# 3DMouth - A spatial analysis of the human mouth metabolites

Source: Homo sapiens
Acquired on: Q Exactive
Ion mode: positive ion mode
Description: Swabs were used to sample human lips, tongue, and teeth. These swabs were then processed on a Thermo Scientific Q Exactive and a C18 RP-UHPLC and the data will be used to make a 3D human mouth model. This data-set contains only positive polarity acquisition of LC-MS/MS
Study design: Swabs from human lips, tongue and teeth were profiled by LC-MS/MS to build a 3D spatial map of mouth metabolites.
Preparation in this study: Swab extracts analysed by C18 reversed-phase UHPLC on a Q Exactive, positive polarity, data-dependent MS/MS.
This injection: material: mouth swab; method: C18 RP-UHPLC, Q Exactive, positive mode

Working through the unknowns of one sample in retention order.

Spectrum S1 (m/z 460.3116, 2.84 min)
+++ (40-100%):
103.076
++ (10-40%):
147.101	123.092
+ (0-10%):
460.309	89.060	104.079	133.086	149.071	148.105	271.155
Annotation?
[M+NH4]+ of C20H42O10; best candidate, uncertain: COCCOCCOCCOCCOCCOCCOCCOCCOCCOC. Class: Organooxygen compounds. Confidence 0.65.
Candidates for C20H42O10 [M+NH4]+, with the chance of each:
- 0.65 COCCOCCOCCOCCOCCOCCOCCOCCOCCOC
- 0.35 something else
Fragment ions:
- 89.060 C4H9O2+
- 103.076 C5H11O2+
- 147.101 C7H15O3+
- 460.309 precursor

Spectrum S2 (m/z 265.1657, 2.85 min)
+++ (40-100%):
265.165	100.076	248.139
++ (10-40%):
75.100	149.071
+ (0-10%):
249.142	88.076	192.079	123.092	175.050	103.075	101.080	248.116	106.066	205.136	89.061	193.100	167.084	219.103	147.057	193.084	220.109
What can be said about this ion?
Likely formula C13H20N4O2 ([M+H]+, ion C13H21N4O2+). Confidence 0.89.
Fragment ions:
- 88.076 C4H10NO+
- 100.076 C5H10NO+
- 103.075 C5H11O2+
- 106.066 C7H8N+
- 123.092 C7H11N2+
- 149.071 C8H9N2O+
- 248.139 C13H18N3O2+
- 265.165 precursor

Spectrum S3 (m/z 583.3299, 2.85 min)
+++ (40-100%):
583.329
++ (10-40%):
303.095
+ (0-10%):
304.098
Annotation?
[M+Na]+ of C25H52O13; best candidate, uncertain: COCCOCCOCCOCCOCCOCCOCCOCCOCCOCCOCCOCCO. Class: Organooxygen compounds. This ion alone may not settle the call. Confidence 0.65.
Fragment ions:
- 303.095 C9H19O11+
- 583.329 precursor

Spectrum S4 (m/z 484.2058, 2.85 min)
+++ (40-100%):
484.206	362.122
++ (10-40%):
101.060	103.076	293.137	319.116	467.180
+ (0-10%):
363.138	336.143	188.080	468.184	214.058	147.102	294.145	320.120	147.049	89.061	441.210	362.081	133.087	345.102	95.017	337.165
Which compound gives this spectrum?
Tentative composition C24H27N7NaO3+. Confidence 0.76.
Fragment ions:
- 101.060 C5H9O2+
- 103.076 C5H11O2+
- 147.102 C7H15O3+
- 214.058 C9H9N3NaO2+
- 319.116 C16H16N4NaO2+
- 336.143 C16H19N5NaO2+
- 362.122 C17H17N5NaO3+
- 363.138 C22H15N6+
- 467.180 C24H24N6NaO3+
- 484.206 precursor

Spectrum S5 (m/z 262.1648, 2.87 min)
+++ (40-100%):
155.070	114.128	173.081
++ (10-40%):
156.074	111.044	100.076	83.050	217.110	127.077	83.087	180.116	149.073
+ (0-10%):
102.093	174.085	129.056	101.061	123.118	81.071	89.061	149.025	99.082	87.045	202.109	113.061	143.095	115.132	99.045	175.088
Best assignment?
Tentative composition C12H24NO5+. This scan alone may not settle the call.

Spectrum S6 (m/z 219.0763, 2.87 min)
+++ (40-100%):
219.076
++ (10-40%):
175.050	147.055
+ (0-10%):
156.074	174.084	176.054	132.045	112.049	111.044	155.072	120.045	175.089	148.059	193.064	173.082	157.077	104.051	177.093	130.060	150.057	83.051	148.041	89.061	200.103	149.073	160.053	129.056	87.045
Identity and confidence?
Tentative composition C11H11N2O3+. Confidence 0.81.
Fragment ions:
- 104.051 C7H6N+
- 111.044 C6H7O2+
- 120.045 C7H6NO+
- 132.045 C8H6NO+
- 147.055 C8H7N2O+
- 175.050 C9H7N2O2+
- 219.076 precursor

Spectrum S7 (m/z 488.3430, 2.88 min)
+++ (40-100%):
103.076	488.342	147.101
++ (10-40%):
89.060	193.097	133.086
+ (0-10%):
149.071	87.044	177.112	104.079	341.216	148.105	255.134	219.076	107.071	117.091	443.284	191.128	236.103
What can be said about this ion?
Likely formula C22H46O10 ([M+NH4]+, ion C22H50NO10+). This scan alone may not settle the call. Confidence 0.91.
Candidates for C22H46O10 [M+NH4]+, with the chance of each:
- 0.44 CCCOCCOCCOCCOCCOCCOCCOCCOCCOCCOC
- 0.12 COCCOCCOCCOCCOCCOCCOCCOCCOCCOC(C)C
- 0.44 something else
Fragment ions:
- 87.044 C4H7O2+
- 89.060 C4H9O2+
- 103.076 C5H11O2+
- 147.101 C7H15O3+
- 177.112 C8H17O4+
- 488.342 precursor

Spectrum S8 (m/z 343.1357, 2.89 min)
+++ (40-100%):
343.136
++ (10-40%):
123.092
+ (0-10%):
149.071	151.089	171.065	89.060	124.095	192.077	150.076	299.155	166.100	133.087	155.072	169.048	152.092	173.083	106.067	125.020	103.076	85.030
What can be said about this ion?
Low-mass fragments fit 123.092 C7H11N2+, 103.076 C5H11O2+, 89.060 C4H9O2+. Often a marker: 89.060 (polyethylene glycol unit); isomers are possible.

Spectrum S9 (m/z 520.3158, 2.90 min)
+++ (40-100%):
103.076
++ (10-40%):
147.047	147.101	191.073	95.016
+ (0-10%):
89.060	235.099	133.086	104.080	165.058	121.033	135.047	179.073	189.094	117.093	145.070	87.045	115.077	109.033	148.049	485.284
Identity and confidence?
Tentative composition C22H50NO10S+. Confidence 0.85.
Fragment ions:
- 89.060 C4H9O2+
- 95.016 C2H7O2S+
- 103.076 C5H11O2+
- 121.033 C4H9O2S+
- 135.047 C5H11O2S+
- 147.047 C6H11O2S+
- 147.101 C7H15O3+
- 165.058 C6H13O3S+
- 189.094 C9H17O2S+
- 191.073 C8H15O3S+
- 235.099 C10H19O4S+

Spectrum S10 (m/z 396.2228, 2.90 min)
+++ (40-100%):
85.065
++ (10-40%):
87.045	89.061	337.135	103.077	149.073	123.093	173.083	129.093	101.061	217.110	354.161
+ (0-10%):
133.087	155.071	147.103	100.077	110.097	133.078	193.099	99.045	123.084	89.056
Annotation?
Low-mass fragments fit 103.077 C5H11O2+, 87.045 C4H7O2+.

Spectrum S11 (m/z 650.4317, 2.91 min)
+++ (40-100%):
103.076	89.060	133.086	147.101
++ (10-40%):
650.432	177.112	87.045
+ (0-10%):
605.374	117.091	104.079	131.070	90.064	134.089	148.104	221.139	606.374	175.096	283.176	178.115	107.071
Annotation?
Likely formula C29H60O14 ([M+NH4]+, ion C29H64NO14+). Class: Organooxygen compounds. Confidence 0.86.
Candidates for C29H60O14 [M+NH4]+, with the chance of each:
- 0.30 CCOCCOCCOCCOCCOCCOCCOCCOCCOCCOCCOCCOCCOCCOC
- 0.70 something else
Fragment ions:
- 87.045 C4H7O2+
- 89.060 C4H9O2+
- 103.076 C5H11O2+
- 117.091 C6H13O2+
- 131.070 C6H11O3+
- 147.101 C7H15O3+
- 177.112 C8H17O4+
- 605.374 C27H57O14+
- 650.432 precursor

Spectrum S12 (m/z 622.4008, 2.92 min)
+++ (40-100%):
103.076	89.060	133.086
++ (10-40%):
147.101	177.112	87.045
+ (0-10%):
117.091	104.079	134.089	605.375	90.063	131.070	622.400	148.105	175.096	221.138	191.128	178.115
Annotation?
[M+NH4]+ of C27H56O14; best candidate, uncertain: COCCOCCOCCOCCOCCOCCOCCOCCOCCOCCOCCOCCOCCO. Class: Organooxygen compounds. Confidence 0.65.
Candidates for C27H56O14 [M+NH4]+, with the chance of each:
- 0.65 COCCOCCOCCOCCOCCOCCOCCOCCOCCOCCOCCOCCOCCO
- 0.35 something else
Fragment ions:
- 87.045 C4H7O2+
- 89.060 C4H9O2+
- 103.076 C5H11O2+
- 117.091 C6H13O2+
- 131.070 C6H11O3+
- 147.101 C7H15O3+
- 177.112 C8H17O4+
- 605.375 C27H57O14+
- 622.400 precursor

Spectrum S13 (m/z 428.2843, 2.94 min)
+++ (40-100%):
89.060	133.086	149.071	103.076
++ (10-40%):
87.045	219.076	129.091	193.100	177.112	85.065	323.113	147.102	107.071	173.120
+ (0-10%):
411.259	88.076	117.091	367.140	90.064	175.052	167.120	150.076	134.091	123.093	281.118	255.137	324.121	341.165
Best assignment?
Likely formula C19H38O9 ([M+NH4]+, ion C19H42NO9+). Confidence 0.89.
Candidates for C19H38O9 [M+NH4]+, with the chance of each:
- 0.21 C=CCOCCOCCOCCOCCOCCOCCOCCOCCO
- 0.04 C=C(C)OCCOCCOCCOCCOCCOCCOCCOCCO
- 0.75 something else
Fragment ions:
- 85.065 C5H9O+
- 87.045 C4H7O2+
- 89.060 C4H9O2+
- 103.076 C5H11O2+
- 107.071 C4H11O3+
- 117.091 C6H13O2+
- 129.091 C7H13O2+
- 147.102 C7H15O3+
- 173.120 C12H15N+•
- 177.112 C8H17O4+
- 411.259 C19H39O9+

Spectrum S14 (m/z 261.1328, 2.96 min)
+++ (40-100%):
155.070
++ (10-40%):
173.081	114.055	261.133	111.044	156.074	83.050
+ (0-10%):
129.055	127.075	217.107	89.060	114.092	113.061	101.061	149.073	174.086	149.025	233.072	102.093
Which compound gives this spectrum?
Tentative composition C12H21O6+. May be an in-source fragment. Confidence 0.59.
Fragment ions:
- 83.050 C5H7O+
- 89.060 C4H9O2+
- 111.044 C6H7O2+
- 113.061 C6H9O2+
- 127.075 C7H11O2+
- 129.055 C6H9O3+
- 173.081 C8H13O4+
- 217.107 C10H17O5+
- 261.133 precursor

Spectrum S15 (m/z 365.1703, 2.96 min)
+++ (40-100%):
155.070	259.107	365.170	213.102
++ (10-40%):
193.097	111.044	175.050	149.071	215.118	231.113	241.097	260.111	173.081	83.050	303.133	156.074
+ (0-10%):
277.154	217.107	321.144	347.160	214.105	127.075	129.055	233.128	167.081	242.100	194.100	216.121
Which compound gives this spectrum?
Likely formula C18H24N2O6 ([M+H]+, ion C18H25N2O6+). Confidence 0.89.
Fragment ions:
- 83.050 C5H7O+
- 111.044 C6H7O2+
- 127.075 C7H11O2+
- 129.055 C6H9O3+
- 149.071 C8H9N2O+
- 167.081 C8H11N2O2+
- 173.081 C8H13O4+
- 175.050 C9H7N2O2+
- 193.097 C10H13N2O2+
- 213.102 C13H13N2O+
- 215.118 C13H15N2O+
- 217.107 C10H17O5+
- 231.113 C13H15N2O2+
- 233.128 C13H17N2O2+
- 241.097 C11H15NO5+•
- 259.107 C14H15N2O3+
- 277.154 C15H21N2O3+
- 303.133 C16H19N2O4+
- 321.144 C16H21N2O5+
- 347.160 C18H23N2O5+
- 365.170 precursor

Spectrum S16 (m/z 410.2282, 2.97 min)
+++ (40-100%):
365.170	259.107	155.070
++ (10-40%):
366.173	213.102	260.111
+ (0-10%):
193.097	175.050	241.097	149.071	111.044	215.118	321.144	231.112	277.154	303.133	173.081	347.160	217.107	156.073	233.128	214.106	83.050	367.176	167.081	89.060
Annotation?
Tentative composition C20H32N3O6+. Confidence 0.53.
Fragment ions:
- 111.044 C6H7O2+
- 149.071 C8H9N2O+
- 173.081 C8H13O4+
- 175.050 C9H7N2O2+
- 193.097 C10H13N2O2+
- 213.102 C13H13N2O+
- 215.118 C13H15N2O+
- 217.107 C10H17O5+
- 231.112 C13H15N2O2+
- 259.107 C11H17NO6+•
- 277.154 C15H21N2O3+
- 321.144 C16H21N2O5+
- 347.160 C18H23N2O5+
- 365.170 C18H25N2O6+

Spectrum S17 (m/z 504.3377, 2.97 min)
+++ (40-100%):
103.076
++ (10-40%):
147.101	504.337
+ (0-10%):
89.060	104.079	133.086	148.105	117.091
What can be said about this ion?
[M+NH4]+ of C22H46O11; best candidate, uncertain: COCCOCCOCCOCCOCCOCCOCCOCCOCCOCCOC. Class: Organooxygen compounds. Confidence 0.61.
Candidates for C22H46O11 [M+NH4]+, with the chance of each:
- 0.61 COCCOCCOCCOCCOCCOCCOCCOCCOCCOCCOC
- 0.39 something else
Fragment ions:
- 89.060 C4H9O2+
- 103.076 C5H11O2+
- 147.101 C7H15O3+
- 504.337 precursor

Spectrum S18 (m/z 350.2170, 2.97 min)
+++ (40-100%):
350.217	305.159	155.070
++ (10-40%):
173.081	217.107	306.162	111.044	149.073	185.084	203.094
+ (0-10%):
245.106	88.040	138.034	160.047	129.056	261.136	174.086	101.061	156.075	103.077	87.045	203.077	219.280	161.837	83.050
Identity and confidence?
Mass differences fit C2H7N to 305.159. Low-mass fragments fit 88.040 C3H6NO2+. Ranked ion formulas (unconfirmed): C16H32NO7+ 0.49.

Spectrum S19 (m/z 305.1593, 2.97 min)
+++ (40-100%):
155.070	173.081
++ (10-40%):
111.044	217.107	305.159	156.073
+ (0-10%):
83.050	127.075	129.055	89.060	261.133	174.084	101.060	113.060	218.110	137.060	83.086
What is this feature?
Likely formula C14H24O7 ([M+H]+, ion C14H25O7+). Confidence 0.87.
Candidates, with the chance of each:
- 0.37 1,4,7,10,13-pentaoxacyclononadecane-14,19-dione, O=C1CCCCC(=O)OCCOCCOCCOCCO1 as [M+H]+
- 0.08 bis[2-(2-hydroxyethoxy)ethyl] hexanedioate, O=C(CCCCC(=O)OCCOCCO)OCCOCCO as [M+H-H2O]+
- 0.55 something else
Fragment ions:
- 83.050 C5H7O+
- 89.060 C4H9O2+
- 101.060 C5H9O2+
- 111.044 C6H7O2+
- 127.075 C7H11O2+
- 129.055 C6H9O3+
- 173.081 C8H13O4+
- 217.107 C10H17O5+
- 261.133 C12H21O6+
- 305.159 precursor
